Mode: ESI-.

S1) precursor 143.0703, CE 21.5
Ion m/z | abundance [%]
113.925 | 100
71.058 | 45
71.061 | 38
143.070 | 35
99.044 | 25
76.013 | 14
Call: Reads as inorganic or metal-containing ion. A better scan would help confirm this. (p = 0.78) The spectrum may be mixed. Observed at 14.7 min.

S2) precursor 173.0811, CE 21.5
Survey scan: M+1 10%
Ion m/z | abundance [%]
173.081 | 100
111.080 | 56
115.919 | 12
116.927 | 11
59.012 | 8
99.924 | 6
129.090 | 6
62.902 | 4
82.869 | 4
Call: Reads as inorganic or metal-containing ion. A better scan would help confirm this. (p = 0.78). Observed at 14.7 min.

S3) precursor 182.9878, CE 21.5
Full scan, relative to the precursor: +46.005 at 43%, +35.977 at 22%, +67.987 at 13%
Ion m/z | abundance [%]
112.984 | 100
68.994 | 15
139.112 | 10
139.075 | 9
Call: Reads as inorganic or metal-containing ion. A better scan would help confirm this. (p = 0.78). Observed at 14.7 min.

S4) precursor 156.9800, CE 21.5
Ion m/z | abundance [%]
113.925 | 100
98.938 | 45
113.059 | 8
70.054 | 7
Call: Reads as inorganic or metal-containing ion. (p = 0.80). Observed at 14.8 min.

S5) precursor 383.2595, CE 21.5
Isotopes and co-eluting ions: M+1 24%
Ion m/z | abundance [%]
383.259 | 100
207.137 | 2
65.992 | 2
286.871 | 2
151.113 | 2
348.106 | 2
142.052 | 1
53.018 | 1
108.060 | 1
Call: Tentative composition C25H35O3-. A better scan would help confirm this. Observed at 14.8 min.

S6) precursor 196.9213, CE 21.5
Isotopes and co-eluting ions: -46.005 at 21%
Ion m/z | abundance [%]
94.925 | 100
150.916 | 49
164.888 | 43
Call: Reads as inorganic or metal-containing ion. A better scan would help confirm this. (p = 0.78). Observed at 14.8 min.

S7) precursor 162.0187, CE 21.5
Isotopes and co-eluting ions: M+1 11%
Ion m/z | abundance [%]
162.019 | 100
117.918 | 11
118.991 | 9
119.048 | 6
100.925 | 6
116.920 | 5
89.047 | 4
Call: Reads as inorganic or metal-containing ion. (p = 0.80). Observed at 14.8 min.

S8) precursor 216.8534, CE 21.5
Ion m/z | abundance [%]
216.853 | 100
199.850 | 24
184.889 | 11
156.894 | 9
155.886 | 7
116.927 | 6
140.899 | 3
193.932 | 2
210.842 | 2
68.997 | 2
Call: Reads as inorganic or metal-containing ion. (p = 0.80). Observed at 14.8 min.

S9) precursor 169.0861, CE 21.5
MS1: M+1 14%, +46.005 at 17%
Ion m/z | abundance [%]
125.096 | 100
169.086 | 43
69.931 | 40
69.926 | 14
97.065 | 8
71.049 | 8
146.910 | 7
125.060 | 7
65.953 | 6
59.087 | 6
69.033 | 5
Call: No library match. No formula scored well. Precursor loses CO2 to 125.096. Observed at 14.8 min.

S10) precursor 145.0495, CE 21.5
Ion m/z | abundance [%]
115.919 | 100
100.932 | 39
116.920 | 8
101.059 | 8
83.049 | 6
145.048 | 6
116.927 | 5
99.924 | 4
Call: Reads as inorganic or metal-containing ion. (p = 0.80) The spectrum may be mixed. Observed at 14.8 min.

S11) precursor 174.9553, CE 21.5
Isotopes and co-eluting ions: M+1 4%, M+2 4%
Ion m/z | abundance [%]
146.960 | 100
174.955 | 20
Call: Reads as inorganic or metal-containing ion. A better scan would help confirm this. (p = 0.78). Observed at 14.8 min.

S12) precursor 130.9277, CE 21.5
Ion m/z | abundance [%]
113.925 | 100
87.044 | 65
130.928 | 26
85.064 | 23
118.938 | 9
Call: Reads as inorganic or metal-containing ion. A better scan would help confirm this. (p = 0.78) The spectrum may be mixed. Observed at 14.8 min.

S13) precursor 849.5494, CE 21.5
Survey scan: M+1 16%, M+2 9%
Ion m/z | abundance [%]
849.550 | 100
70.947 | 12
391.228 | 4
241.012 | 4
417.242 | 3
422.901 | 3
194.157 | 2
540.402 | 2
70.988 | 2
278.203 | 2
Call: Tentative composition C44H82O13P-. A better scan would help confirm this. Observed at 14.8 min.

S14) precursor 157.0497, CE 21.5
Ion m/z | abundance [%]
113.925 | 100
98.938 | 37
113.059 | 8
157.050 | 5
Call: Reads as inorganic or metal-containing ion. (p = 0.80) The spectrum may be mixed. Observed at 14.8 min.

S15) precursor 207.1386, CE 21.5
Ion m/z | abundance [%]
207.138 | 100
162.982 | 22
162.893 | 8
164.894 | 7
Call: Reads as inorganic or metal-containing ion. (p = 0.80) The spectrum may be mixed. Observed at 14.8 min.

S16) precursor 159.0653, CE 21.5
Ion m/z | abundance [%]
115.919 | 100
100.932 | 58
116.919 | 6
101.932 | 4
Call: Reads as inorganic or metal-containing ion. (p = 0.80) The spectrum may be mixed. Observed at 14.8 min.

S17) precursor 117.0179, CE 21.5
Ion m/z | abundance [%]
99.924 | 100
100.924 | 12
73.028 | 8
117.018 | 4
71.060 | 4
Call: Reads as inorganic or metal-containing ion. A better scan would help confirm this. (p = 0.78) The spectrum may be mixed. Observed at 14.8 min.

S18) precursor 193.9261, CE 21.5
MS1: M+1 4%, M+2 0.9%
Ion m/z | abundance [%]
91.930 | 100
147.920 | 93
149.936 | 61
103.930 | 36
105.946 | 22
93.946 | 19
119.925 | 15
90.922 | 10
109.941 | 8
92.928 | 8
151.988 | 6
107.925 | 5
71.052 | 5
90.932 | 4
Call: Reads as inorganic or metal-containing ion. (p = 0.80). Observed at 14.8 min.

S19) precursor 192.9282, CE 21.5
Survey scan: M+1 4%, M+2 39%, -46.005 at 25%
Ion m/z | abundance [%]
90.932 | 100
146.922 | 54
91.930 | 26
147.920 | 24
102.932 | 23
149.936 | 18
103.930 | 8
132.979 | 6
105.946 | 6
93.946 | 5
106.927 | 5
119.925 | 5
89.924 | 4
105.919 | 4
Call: Reads as inorganic or metal-containing ion. (p = 0.80). Observed at 14.8 min.

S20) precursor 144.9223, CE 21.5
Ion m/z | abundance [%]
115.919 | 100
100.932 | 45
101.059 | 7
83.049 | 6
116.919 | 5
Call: Reads as inorganic or metal-containing ion. (p = 0.80). Observed at 14.8 min.

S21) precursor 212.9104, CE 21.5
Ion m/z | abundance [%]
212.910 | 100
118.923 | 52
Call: Reads as inorganic or metal-containing ion. (p = 0.80). Observed at 14.8 min.

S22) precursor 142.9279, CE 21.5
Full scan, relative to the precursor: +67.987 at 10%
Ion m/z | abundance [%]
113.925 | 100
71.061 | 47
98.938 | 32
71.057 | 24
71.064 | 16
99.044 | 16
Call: Reads as inorganic or metal-containing ion. A better scan would help confirm this. (p = 0.78). Observed at 14.8 min.

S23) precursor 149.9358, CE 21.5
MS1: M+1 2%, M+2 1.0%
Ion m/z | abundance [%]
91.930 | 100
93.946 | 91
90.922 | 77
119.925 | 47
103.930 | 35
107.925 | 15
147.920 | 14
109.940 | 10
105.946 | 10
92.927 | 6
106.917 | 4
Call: Reads as inorganic or metal-containing ion. (p = 0.80). Observed at 14.9 min.

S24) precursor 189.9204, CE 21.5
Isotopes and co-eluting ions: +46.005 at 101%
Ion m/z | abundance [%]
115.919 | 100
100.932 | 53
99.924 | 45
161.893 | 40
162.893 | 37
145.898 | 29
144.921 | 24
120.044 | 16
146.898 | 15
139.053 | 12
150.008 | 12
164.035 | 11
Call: Reads as inorganic or metal-containing ion. (p = 0.80). Observed at 14.9 min.

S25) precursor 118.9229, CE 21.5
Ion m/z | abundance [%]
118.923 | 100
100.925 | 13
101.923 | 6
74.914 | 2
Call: Reads as inorganic or metal-containing ion. A better scan would help confirm this. (p = 0.78) The spectrum may be mixed. Observed at 14.9 min.

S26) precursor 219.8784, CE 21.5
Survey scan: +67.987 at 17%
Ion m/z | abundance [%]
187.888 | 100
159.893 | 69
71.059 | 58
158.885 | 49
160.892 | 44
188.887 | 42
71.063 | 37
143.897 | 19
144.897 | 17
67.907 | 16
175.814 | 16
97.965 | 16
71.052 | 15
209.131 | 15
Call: Reads as inorganic or metal-containing ion. (p = 0.80). Observed at 14.9 min.

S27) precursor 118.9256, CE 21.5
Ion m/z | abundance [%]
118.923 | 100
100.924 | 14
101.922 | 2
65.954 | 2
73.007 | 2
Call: Reads as inorganic or metal-containing ion. (p = 0.65) The spectrum may be mixed. Observed at 14.9 min.

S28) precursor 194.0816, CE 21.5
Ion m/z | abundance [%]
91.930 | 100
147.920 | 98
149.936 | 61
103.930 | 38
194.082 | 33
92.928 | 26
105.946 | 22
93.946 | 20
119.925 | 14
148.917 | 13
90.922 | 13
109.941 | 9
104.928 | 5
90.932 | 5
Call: Reads as inorganic or metal-containing ion. (p = 0.80) The spectrum may be mixed. Observed at 14.9 min.

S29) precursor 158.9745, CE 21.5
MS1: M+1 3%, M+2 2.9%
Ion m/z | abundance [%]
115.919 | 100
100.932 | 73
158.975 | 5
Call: Reads as inorganic or metal-containing ion. (p = 0.80). Observed at 14.9 min.

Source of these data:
Sample origin: Solanum lycopersicum
Mass spectrometer: Thermo Q Exactive Plus Orbitrap
Strain: Moneymaker
Method: C30 reversed phase, negative mode
Treatment: control (no waterlogging)
Extract: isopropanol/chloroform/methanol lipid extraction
Material: roots
Run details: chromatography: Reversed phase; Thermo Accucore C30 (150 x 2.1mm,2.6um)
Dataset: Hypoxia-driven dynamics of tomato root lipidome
